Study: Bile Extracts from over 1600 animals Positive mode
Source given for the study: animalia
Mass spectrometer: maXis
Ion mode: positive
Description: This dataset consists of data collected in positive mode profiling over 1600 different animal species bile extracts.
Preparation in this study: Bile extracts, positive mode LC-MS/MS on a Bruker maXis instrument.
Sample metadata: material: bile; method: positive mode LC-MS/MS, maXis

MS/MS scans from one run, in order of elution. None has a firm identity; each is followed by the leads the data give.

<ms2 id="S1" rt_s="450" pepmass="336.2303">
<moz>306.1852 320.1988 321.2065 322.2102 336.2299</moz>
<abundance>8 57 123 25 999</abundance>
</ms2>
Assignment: Best ion formula, uncertain: C23H30NO+. Confidence 0.61.
Fragment ions: m/z 306.1852 C21H24NO+ loss of C2H6 | m/z 320.1988 C22H26NO+ loss of CH4 | m/z 336.2299 C23H30NO+ (precursor)

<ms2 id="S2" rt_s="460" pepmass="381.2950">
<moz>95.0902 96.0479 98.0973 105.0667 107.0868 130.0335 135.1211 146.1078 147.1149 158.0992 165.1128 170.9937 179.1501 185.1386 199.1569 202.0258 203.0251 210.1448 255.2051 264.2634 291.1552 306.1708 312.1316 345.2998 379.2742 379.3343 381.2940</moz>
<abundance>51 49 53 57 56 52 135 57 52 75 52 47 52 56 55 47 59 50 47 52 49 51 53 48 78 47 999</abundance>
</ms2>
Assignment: The ion is C21H42NaO4+. Another ion of the same compound would help confirm this.

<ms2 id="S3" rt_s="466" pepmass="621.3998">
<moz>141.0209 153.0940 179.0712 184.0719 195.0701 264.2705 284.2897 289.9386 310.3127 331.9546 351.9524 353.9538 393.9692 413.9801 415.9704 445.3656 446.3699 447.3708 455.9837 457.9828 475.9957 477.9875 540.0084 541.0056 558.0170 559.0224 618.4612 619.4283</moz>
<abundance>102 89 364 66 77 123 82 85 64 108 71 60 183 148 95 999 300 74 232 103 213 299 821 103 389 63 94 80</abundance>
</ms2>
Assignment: Best ion formula, uncertain: C35H57O9+. Much of the strong signal is not assigned to this ion.

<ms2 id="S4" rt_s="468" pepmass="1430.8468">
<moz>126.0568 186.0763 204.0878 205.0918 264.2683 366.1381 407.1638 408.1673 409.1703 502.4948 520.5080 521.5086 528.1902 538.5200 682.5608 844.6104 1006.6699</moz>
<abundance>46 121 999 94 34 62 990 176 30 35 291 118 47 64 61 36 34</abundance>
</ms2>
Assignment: [M+H]+ of C68H123N3O28; a weak lead is i-Forssman d18:1/16:0, CCCCCCCCCCCCCC=CC(O)C(COC1OC(CO)C(OC2OC(CO)C(O)C(OC3OC(CO)C(O)C(OC4OC(CO)C(O)C(OC5OC(CO)C(O)C(O)C5NC(C)=O)C4NC(C)=O)C3O)C2O)C(O)C1O)NC(=O)CCCCCCCCCCCCCCC or something close to it. Likely class: Sphingolipids. Confidence 0.52.
Possible structures for C68H123N3O28 [M+H]+ (probability): Forssman d18:1/16:0, CCCCCCCCCCCCCC=CC(O)C(COC1OC(CO)C(OC2OC(CO)C(OC3OC(CO)C(O)C(OC4OC(CO)C(O)C(OC5OC(CO)C(O)C(O)C5NC(C)=O)C4NC(C)=O)C3O)C(O)C2O)C(O)C1O)NC(=O)CCCCCCCCCCCCCCC 0.19 | i-Forssman d18:1/16:0, CCCCCCCCCCCCCC=CC(O)C(COC1OC(CO)C(OC2OC(CO)C(O)C(OC3OC(CO)C(O)C(OC4OC(CO)C(O)C(OC5OC(CO)C(O)C(O)C5NC(C)=O)C4NC(C)=O)C3O)C2O)C(O)C1O)NC(=O)CCCCCCCCCCCCCCC 0.17 | CCCCCCCCCCCCCC=CC(O)C(COC1OC(CO)C(OC2OC(CO)C(OC3OC(CO)C(O)C(OC4OC(COC5OC(CO)C(O)C(O)C5NC(C)=O)C(O)C(O)C4NC(C)=O)C3O)C(O)C2O)C(O)C1O)NC(=O)CCCCCCCCCCCCCCC 0.04 | not listed 0.60
Fragment ions: m/z 126.0568 C6H8NO2+ | m/z 186.0763 C8H12NO4+ | m/z 204.0878 C8H14NO5+

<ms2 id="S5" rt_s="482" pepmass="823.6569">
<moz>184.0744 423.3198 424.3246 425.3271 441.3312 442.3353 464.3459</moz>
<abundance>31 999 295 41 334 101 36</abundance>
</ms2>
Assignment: The ion is C54H88NaO4+.

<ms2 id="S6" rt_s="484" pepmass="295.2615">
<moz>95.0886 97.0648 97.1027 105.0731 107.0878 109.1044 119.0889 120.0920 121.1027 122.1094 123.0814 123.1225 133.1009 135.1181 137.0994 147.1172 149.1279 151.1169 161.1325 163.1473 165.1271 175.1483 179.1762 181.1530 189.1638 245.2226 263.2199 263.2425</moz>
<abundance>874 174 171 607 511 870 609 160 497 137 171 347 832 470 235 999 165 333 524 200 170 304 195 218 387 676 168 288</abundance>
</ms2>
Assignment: The ion is C19H35O2+. A better scan would help confirm this. Much of the strong signal is not assigned to this ion.

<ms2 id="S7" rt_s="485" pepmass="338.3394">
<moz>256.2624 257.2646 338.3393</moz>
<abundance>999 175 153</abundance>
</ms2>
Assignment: [M+H]+ of C22H43NO; a weak lead is N-cyclohexylhexadecanamide, CCCCCCCCCCCCCCCC(=O)NC1CCCCC1 or something close to it. Likely class: Fatty Acyls. Confidence 0.65.
Possible structures for C22H43NO [M+H]+ (probability): N-cyclohexylhexadecanamide, CCCCCCCCCCCCCCCC(=O)NC1CCCCC1 0.65 | not listed 0.35
Fragment ions: m/z 256.2624 C16H34NO+ loss of C6H10 | m/z 338.3393 C22H44NO+ (precursor)

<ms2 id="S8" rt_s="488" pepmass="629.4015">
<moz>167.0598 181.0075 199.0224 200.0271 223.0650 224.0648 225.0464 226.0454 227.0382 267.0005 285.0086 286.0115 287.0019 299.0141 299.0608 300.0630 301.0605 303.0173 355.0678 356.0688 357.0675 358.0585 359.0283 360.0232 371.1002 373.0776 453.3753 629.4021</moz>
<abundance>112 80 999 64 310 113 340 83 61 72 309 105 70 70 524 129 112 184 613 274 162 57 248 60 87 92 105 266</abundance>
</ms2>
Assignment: Reads as siloxane background ion. Confidence 0.95.

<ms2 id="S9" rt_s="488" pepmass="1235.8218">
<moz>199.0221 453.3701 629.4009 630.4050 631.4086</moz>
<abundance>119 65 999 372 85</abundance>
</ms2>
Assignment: Best ion formula, uncertain: C70H116NaO16+. Another ion of the same compound would help confirm this. Much of the strong signal is not assigned to this ion.

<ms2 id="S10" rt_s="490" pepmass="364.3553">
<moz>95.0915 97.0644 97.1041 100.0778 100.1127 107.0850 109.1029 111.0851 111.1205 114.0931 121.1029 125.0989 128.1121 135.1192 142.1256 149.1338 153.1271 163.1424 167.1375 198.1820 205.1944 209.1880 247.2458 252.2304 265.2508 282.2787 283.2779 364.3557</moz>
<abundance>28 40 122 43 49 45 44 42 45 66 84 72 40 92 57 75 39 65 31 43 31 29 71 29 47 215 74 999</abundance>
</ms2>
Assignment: A weak lead: FA 18:1 amide of cyclohexylamine, C24H45NO, [M+H]+. Confidence 0.51.
Fragment ions: m/z 97.0644 C6H9O+ | m/z 100.0778 C5H10NO+ | m/z 100.1127 C6H14N+ | m/z 107.0850 C8H11+ | m/z 109.1029 C8H13+ | m/z 114.0931 C6H12NO+ | m/z 121.1029 C9H13+ | m/z 135.1192 C10H15+ | m/z 149.1338 C11H17+ | m/z 153.1271 C10H17O+ | m/z 205.1944 C15H25+ | m/z 247.2458 C18H31+ | m/z 252.2304 C16H30NO+ | m/z 265.2508 C18H33O+ loss of C6H13N | m/z 282.2787 C18H36NO+ loss of C6H10 | m/z 364.3557 C24H46NO+ (precursor)

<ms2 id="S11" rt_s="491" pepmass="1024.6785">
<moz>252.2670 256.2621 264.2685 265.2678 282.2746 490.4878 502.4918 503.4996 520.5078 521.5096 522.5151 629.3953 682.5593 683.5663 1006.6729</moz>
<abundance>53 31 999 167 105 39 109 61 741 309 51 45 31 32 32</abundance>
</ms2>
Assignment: [M+H]+ of C52H97NO18; a weak lead is iGb3Cer d18:1/16:0, CCCCCCCCCCCCCC=CC(O)C(COC1OC(CO)C(OC2OC(CO)C(O)C(OC3OC(CO)C(O)C(O)C3O)C2O)C(O)C1O)NC(=O)CCCCCCCCCCCCCCC or something close to it. Much of the strong signal is not assigned to this ion.

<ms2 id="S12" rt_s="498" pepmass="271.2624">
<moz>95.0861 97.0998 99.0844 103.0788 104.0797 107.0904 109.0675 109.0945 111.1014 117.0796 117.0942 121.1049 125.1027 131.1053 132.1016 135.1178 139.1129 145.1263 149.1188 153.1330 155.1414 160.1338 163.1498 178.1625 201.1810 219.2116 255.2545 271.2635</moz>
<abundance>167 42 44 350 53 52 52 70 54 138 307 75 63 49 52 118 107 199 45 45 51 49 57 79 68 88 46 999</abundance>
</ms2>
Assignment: The ion is C17H35O2+.

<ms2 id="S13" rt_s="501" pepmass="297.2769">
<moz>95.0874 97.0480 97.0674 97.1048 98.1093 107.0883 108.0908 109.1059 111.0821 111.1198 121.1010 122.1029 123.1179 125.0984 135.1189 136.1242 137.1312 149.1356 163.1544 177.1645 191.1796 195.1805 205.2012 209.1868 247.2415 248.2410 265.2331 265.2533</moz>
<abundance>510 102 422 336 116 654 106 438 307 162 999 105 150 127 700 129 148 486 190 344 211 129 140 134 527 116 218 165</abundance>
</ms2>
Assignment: The ion is C19H37O2+. A better scan would help confirm this. Much of the strong signal is not assigned to this ion.

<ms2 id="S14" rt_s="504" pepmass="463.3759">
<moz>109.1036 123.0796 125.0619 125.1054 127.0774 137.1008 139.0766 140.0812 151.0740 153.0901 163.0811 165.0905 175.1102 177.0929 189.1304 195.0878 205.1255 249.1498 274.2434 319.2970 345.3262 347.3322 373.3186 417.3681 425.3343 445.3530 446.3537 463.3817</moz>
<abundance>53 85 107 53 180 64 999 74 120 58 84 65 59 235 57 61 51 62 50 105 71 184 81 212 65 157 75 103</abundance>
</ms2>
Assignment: Best ion formula, uncertain: C29H51O4+. A better scan would help confirm this. Confidence 0.78.
Fragment ions: m/z 123.0796 C8H11O+ | m/z 125.0619 C7H9O2+ | m/z 127.0774 C7H11O2+ | m/z 139.0766 C8H11O2+ | m/z 151.0740 C9H11O2+ | m/z 153.0901 C9H13O2+ | m/z 165.0905 C10H13O2+ | m/z 177.0929 C11H13O2+ | m/z 249.1498 C15H21O3+ | m/z 319.2970 C22H39O+ | m/z 347.3322 C24H43O+ | m/z 463.3817 C29H51O4+ (precursor)

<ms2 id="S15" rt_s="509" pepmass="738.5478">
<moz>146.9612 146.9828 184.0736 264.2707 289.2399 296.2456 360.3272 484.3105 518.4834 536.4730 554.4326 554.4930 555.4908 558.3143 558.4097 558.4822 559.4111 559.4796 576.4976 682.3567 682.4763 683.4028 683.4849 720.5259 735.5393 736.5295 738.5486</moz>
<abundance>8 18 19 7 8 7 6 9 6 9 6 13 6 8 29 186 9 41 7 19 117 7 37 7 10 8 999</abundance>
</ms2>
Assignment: A weak lead: PC O-34:5, C42H76NO7P, [M+H]+. A better scan would help confirm this. Confidence 0.59.
Fragment ions: m/z 146.9828 C4H4O4P+ | m/z 184.0736 C5H15NO4P+ | m/z 289.2399 C16H33O4+ | m/z 536.4730 C33H62NO4+ | m/z 559.4796 C36H63O4+ | m/z 682.4763 C38H69NO7P+ loss of C4H8 | m/z 738.5486 C42H77NO7P+ (precursor)
